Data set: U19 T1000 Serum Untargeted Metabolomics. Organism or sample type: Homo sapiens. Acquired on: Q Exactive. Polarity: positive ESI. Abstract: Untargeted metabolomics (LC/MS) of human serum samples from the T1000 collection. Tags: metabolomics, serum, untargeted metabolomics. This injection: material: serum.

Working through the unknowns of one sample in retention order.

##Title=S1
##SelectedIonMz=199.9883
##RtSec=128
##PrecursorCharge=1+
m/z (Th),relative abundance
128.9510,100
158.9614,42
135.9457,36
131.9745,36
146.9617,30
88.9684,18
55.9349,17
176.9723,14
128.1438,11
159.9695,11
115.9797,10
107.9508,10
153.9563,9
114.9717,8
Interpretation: Reads as inorganic or metal-containing ion.

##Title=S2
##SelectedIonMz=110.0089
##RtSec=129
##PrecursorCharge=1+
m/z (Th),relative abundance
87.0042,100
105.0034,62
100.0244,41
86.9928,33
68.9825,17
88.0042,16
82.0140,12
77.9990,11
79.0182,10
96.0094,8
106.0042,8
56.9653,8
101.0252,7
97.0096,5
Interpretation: Probably not a sample metabolite as such: magnesium adduct ion, MgC3H4NO2+.

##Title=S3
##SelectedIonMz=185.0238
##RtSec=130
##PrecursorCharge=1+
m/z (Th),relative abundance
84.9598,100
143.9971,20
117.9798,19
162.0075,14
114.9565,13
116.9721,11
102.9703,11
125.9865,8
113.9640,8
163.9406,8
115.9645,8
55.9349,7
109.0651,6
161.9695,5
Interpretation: Reads as inorganic or metal-containing ion.

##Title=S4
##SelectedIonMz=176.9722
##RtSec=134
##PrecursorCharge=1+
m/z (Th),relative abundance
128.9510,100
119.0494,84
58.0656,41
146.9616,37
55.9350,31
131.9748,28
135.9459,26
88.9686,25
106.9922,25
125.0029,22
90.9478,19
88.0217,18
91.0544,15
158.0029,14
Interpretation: Reads as inorganic or metal-containing ion.

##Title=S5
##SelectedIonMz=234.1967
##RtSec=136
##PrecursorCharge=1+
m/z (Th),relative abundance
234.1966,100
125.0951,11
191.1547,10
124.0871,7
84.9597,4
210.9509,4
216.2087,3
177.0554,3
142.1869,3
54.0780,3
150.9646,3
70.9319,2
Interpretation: Likely formula C14H23N3 ([M+H]+, ion C14H24N3+). This scan alone may not settle the call.

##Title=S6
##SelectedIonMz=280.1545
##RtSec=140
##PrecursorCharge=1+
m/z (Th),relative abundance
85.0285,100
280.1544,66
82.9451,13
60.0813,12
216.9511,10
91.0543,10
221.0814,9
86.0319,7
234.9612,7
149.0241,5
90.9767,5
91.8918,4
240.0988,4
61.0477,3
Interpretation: Ion formula C15H22NO4+; adduct and structure open. This scan alone may not settle the call.

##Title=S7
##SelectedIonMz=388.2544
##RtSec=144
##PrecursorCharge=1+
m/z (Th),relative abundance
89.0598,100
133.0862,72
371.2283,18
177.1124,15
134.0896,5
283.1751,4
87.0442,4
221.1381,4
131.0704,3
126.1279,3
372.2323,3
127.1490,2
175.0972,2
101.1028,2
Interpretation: Mass differences fit NH3 to 371.2283. Fragments: 371.2283 C16H35O9+, 177.1124 C8H17O4+, 133.0862 C6H13O3+, 89.0598 C4H9O2+. [M+NH4]+ of C16H34O9, probably Octaethylene glycol, OCCOCCOCCOCCOCCOCCOCCOCCO. Likely class: Organooxygen compounds.
Possible structures for C16H34O9 [M+NH4]+ (probability): Octaethylene glycol, OCCOCCOCCOCCOCCOCCOCCOCCO: 0.89; other: 0.11

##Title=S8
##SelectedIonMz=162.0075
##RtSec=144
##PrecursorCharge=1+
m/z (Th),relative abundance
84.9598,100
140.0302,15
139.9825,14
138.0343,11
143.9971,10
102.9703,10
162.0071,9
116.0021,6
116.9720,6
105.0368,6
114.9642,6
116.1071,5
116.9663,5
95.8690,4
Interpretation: Reads as inorganic or metal-containing ion.

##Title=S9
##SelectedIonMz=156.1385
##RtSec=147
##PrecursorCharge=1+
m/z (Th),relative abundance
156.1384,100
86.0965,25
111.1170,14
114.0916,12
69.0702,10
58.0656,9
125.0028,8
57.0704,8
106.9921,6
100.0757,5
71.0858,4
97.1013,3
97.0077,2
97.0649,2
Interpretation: Mass differences fit C3H6 to 114.0916, CH3NO to 111.1170, C4H8 to 100.0757. Main product ions: 114.0916 C6H12NO+, 111.1170 C8H15+, 86.0965 C5H12N+. Probably FA 9:1 amide, C9H17NO, as [M+H]+.

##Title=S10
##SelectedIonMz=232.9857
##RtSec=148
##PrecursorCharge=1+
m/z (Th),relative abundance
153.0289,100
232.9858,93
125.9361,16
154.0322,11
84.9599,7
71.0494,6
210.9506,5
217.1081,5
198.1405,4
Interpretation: Mass differences fit SO3 to 153.0289. No confident formula. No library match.

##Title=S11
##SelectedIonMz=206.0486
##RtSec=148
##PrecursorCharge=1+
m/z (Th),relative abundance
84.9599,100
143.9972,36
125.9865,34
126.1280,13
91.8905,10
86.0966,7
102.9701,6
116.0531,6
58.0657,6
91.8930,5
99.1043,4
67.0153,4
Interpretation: Small ions: 86.0966 C5H12N+, 58.0657 C3H8N+. No confident formula. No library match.

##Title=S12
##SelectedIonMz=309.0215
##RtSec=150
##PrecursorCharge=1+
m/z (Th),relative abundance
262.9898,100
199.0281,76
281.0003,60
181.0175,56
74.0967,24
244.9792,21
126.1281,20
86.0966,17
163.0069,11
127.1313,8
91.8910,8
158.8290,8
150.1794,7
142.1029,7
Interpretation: Probably not a sample metabolite as such: calcium adduct ion, CaC11H13N2O4S+.

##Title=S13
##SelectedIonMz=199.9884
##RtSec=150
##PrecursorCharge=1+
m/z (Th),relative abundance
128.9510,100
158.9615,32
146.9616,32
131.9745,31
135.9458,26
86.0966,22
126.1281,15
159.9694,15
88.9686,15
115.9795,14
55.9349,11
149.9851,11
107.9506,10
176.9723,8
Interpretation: Reads as inorganic or metal-containing ion.

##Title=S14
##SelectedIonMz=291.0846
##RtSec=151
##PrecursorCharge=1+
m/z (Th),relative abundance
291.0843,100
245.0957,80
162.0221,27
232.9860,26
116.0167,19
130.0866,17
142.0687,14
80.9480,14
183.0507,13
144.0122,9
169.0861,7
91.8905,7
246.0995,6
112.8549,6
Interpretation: Small ions: 130.0866 C6H12NO2+. No confident formula. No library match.

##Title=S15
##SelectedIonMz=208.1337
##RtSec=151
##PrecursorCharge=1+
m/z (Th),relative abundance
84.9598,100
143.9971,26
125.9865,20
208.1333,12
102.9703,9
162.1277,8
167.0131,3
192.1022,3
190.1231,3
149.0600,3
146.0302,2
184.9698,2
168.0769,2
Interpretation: Tentative composition C12H18NO2+. The call may need more than this one scan. Much of the strong signal is not assigned to this ion.
